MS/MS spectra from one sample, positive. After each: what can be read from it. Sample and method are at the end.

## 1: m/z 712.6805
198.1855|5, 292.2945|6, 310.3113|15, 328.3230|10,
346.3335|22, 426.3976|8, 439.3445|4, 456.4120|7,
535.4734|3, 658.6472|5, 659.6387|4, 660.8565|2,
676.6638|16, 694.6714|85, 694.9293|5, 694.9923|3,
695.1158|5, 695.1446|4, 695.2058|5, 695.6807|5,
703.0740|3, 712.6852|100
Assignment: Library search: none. Candidate ion formulas, none certain: C44H90NO5+ 0.86. The first would be C44H89NO5 as [M+H]+. If C44H90NO5+: assigned ions: 694.6714 C44H88NO4+, 658.6472 C44H84NO2+, 310.3113 C20H40NO+, 198.1855 C12H24NO+. Neutral losses: H2O to 694.6714. Eluted at 1003 s.

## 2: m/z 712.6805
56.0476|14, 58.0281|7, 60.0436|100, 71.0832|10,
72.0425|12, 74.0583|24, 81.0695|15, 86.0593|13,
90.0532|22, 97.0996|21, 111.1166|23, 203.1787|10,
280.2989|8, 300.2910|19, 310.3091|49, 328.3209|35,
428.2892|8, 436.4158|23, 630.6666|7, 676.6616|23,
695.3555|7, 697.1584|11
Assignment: C44H90NO5+; most likely C44H89NO5 as [M+H]+. No structure assigned. Class: Sphingolipids. (p = 0.95). Eluted at 1003 s.
Assigned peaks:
58.0281 = C2H4NO+
60.0436 = C2H6NO+
81.0695 = C6H9+
86.0593 = C4H8NO+
111.1166 = C8H15+
203.1787 = C15H23+
280.2989 = C19H38N+
310.3091 = C20H40NO+
328.3209 = C20H42NO2+
676.6616 = C44H86NO3+ (loss of 2 H2O)

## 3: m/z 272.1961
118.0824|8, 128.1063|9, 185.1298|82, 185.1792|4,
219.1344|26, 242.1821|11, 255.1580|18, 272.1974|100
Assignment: Best ion formula, uncertain: C13H26N3O3+. This scan alone may not settle the call. Eluted at 1006 s.

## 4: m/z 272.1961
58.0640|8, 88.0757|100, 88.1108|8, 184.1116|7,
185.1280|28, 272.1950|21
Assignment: Best ion formula, uncertain: C13H26N3O3+. This scan alone may not settle the call. (p = 0.69). Eluted at 1007 s.
Assigned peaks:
58.0640 = C3H8N+
88.0757 = C4H10NO+
88.1108 = C5H14N+
185.1280 = C9H17N2O2+ (loss of C4H9NO)
272.1950 = C13H26N3O3+ precursor

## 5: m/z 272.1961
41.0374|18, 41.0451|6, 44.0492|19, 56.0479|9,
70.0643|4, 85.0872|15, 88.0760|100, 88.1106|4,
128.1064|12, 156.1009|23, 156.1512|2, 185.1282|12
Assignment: Best ion formula, uncertain: C13H26N3O3+. This scan alone may not settle the call. (p = 0.69). Eluted at 1007 s.
Assigned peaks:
44.0492 = C2H6N+
70.0643 = C4H8N+
88.0760 = C4H10NO+
128.1064 = C7H14NO+
156.1009 = C8H14NO2+
185.1282 = C9H17N2O2+ (loss of C4H9NO)

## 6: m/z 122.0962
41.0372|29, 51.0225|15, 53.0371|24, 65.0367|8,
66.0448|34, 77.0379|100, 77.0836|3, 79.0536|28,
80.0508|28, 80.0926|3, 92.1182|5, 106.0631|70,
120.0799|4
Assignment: Ion formula C8H12N+; adduct and structure open. This scan alone may not settle the call. Eluted at 1008 s.

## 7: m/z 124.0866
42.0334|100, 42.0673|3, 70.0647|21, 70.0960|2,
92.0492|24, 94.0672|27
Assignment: C6H10N3+; most likely C6H9N3 as [M+H]+. No structure assigned. (p = 0.87). Eluted at 1009 s.
Assigned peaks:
42.0334 = C2H4N+ (loss of C4H6N2)
70.0647 = C4H8N+ (loss of C2H2N2)
Possible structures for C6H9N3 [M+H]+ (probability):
0.11 1,2,3-triazatetracyclo[3.3.1.03,9.07,9]nonane, C1C2CN3NN4CC1C234
0.89 other

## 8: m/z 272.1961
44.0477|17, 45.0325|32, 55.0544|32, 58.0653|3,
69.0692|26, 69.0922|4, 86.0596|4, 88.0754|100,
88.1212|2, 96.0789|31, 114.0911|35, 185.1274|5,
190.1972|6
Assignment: Best ion formula, uncertain: C13H26N3O3+. This scan alone may not settle the call. (p = 0.69). Eluted at 1009 s.
Assigned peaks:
45.0325 = C2H5O+
55.0544 = C4H7+
69.0692 = C5H9+
88.0754 = C4H10NO+
114.0911 = C6H12NO+
185.1274 = C9H17N2O2+ (loss of C4H9NO)

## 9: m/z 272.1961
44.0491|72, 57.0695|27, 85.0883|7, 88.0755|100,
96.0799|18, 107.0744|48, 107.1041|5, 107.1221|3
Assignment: Best ion formula, uncertain: C13H26N3O3+. This scan alone may not settle the call. (p = 0.68). Eluted at 1012 s.
Assigned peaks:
44.0491 = C2H6N+
57.0695 = C4H9+
88.0755 = C4H10NO+
96.0799 = C6H10N+

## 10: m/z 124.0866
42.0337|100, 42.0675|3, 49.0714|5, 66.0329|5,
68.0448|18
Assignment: C6H10N3+; most likely C6H9N3 as [M+H]+. No structure assigned. (p = 0.88). Eluted at 1013 s.
Assigned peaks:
42.0337 = C2H4N+ (loss of C4H6N2)
66.0329 = C4H4N+ (loss of C2H6N2)

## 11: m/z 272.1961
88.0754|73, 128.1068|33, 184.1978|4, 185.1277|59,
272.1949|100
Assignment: Best ion formula, uncertain: C13H26N3O3+. This scan alone may not settle the call. (p = 0.68). Eluted at 1014 s.
Assigned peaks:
88.0754 = C4H10NO+
128.1068 = C7H14NO+
185.1277 = C9H17N2O2+ (loss of C4H9NO)
272.1949 = C13H26N3O3+ precursor

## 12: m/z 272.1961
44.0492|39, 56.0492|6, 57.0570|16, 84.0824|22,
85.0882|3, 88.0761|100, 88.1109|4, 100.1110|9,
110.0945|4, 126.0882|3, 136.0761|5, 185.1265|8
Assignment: Best ion formula, uncertain: C13H26N3O3+. This scan alone may not settle the call. (p = 0.65). Eluted at 1014 s.
Assigned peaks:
44.0492 = C2H6N+
56.0492 = C3H6N+
88.0761 = C4H10NO+
100.1110 = C6H14N+
136.0761 = C8H10NO+

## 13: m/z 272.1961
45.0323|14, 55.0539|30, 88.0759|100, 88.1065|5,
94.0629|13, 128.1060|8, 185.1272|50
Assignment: Best ion formula, uncertain: C13H26N3O3+. This scan alone may not settle the call. (p = 0.68). Eluted at 1017 s.
Assigned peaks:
55.0539 = C4H7+
88.0759 = C4H10NO+
128.1060 = C7H14NO+
185.1272 = C9H17N2O2+ (loss of C4H9NO)

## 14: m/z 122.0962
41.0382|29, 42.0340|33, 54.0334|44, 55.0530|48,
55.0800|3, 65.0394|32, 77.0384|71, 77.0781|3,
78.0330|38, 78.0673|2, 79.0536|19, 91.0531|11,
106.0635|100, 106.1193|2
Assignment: C8H12N+; most likely C8H11N as [M+H]+. No structure assigned. Class: Pyridines and derivatives. (p = 0.95). Eluted at 1018 s.
Assigned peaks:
41.0382 = C3H5+ (loss of C5H7N)
42.0340 = C2H4N+ (loss of C6H8)
54.0334 = C3H4N+ (loss of C5H8)
65.0394 = C5H5+ (loss of C3H7N)
77.0384 = C6H5+ (loss of C2H7N)
78.0330 = C5H4N+ (loss of C3H8)
79.0536 = C6H7+ (loss of C2H5N)
91.0531 = C7H7+ (loss of CH5N)
Possible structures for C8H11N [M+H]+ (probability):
0.09 2,4,6-Trimethylpyridine, Cc1cc(C)nc(C)c1
0.07 2,3,5-Trimethylpyridine, Cc1cnc(C)c(C)c1
0.06 2,4,5-trimethylpyridine, Cc1cc(C)c(C)cn1
0.05 2,3,6-trimethylpyridine, Cc1ccc(C)c(C)n1
0.73 other

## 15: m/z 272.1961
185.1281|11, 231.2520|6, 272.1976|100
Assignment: Best ion formula, uncertain: C13H26N3O3+. This scan alone may not settle the call. (p = 0.71). Eluted at 1019 s.
Assigned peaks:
185.1281 = C9H17N2O2+ (loss of C4H9NO)
272.1976 = C13H26N3O3+ precursor

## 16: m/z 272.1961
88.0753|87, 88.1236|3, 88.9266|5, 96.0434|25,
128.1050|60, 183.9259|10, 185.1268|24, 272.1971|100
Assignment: Best ion formula, uncertain: C13H26N3O3+. This scan alone may not settle the call. (p = 0.68). Eluted at 1019 s.
Assigned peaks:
88.0753 = C4H10NO+
96.0434 = C5H6NO+
185.1268 = C9H17N2O2+ (loss of C4H9NO)
272.1971 = C13H26N3O3+ precursor

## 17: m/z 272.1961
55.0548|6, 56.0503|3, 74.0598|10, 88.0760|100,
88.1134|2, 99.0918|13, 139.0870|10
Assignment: Best ion formula, uncertain: C13H26N3O3+. This scan alone may not settle the call. (p = 0.69). Eluted at 1019 s.
Assigned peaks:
55.0548 = C4H7+
74.0598 = C3H8NO+
88.0760 = C4H10NO+
99.0918 = C5H11N2+
139.0870 = C7H11N2O+

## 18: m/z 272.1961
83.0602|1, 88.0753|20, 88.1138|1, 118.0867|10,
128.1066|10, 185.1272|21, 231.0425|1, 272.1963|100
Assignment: Best ion formula, uncertain: C13H26N3O3+. This scan alone may not settle the call. (p = 0.72). Eluted at 1021 s.
Assigned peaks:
88.0753 = C4H10NO+
118.0867 = C5H12NO2+
128.1066 = C7H14NO+
185.1272 = C9H17N2O2+ (loss of C4H9NO)
272.1963 = C13H26N3O3+ precursor

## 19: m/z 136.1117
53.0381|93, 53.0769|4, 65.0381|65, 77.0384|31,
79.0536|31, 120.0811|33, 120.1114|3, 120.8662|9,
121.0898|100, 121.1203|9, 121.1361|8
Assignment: Ion formula C9H14N+; adduct and structure open. (p = 1.00). Eluted at 1022 s.
Assigned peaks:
53.0381 = C4H5+ (loss of C5H9N)
65.0381 = C5H5+ (loss of C4H9N)
77.0384 = C6H5+ (loss of C3H9N)
79.0536 = C6H7+ (loss of C3H7N)
120.0811 = C8H10N+ (loss of CH4)

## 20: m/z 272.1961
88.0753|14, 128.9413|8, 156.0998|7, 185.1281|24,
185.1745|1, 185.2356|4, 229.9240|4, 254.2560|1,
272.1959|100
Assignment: C13H26N3O3+; most likely C13H25N3O3 as [M+H]+. No structure assigned. This scan alone may not settle the call. (p = 0.73). Eluted at 1024 s.
Assigned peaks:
88.0753 = C4H10NO+
185.1281 = C9H17N2O2+ (loss of C4H9NO)
272.1959 = C13H26N3O3+ precursor

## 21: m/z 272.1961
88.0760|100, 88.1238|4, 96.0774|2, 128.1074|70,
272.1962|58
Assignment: C13H26N3O3+; most likely C13H25N3O3 as [M+H]+. No structure assigned. This scan alone may not settle the call. (p = 0.73). Eluted at 1024 s.
Assigned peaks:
88.0760 = C4H10NO+
128.1074 = C7H14NO+
272.1962 = C13H26N3O3+ precursor

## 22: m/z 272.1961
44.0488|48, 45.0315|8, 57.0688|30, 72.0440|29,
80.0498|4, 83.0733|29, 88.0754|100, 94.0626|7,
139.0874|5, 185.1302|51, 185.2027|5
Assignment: C13H26N3O3+; most likely C13H25N3O3 as [M+H]+. No structure assigned. This scan alone may not settle the call. (p = 0.72). Eluted at 1024 s.
Assigned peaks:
44.0488 = C2H6N+
57.0688 = C4H9+
72.0440 = C3H6NO+
80.0498 = C5H6N+
88.0754 = C4H10NO+

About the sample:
Organism or sample type: Aspergillus section Flavi
MS platform: Agilent Quadrupole Time-of-Flight LC/MS
Material: agar culture plugs
Medium: Czapek yeast agar (CYA)
Extract: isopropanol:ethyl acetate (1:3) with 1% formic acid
Time: 7 days
Data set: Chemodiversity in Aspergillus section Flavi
